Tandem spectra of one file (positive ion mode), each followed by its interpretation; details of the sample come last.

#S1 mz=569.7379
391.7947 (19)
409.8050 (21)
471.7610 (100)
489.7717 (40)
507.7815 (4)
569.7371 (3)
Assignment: Reads as inorganic or metal-containing ion. Elutes at 2 s.

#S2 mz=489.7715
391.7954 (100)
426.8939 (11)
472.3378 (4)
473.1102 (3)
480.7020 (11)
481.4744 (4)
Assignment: Reads as inorganic or metal-containing ion. This scan alone may not settle the call. Elutes at 4 s.

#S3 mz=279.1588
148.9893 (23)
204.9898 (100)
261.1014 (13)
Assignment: Composition C16H23O4+; not identified further. This scan alone may not settle the call. Some main peaks are unassigned, so the spectrum may be mixed. Elutes at 21 s.

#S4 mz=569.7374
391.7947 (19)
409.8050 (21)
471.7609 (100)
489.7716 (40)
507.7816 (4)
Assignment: Reads as inorganic or metal-containing ion. Elutes at 25 s.

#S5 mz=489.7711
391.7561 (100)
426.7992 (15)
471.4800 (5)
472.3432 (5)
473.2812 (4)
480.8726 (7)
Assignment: Reads as inorganic or metal-containing ion. This scan alone may not settle the call. Elutes at 27 s.

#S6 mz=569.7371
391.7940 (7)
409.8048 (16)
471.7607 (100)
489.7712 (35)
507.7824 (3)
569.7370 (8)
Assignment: Reads as inorganic or metal-containing ion. Elutes at 49 s.

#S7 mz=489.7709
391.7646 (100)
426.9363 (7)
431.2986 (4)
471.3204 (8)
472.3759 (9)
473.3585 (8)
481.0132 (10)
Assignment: Reads as inorganic or metal-containing ion. This scan alone may not settle the call. Elutes at 51 s.

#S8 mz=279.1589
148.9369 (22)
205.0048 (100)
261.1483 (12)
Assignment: Composition C16H23O4+; not identified further. This scan alone may not settle the call. Some main peaks are unassigned, so the spectrum may be mixed. Elutes at 55 s.

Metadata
Organism: Homo sapiens
Instrument: LTQ Velos ETD
Clinical group: undiagnosed disease patient or family member
Method: lipidomics LC-MS/MS positive mode
Material: cerebrospinal fluid
Project: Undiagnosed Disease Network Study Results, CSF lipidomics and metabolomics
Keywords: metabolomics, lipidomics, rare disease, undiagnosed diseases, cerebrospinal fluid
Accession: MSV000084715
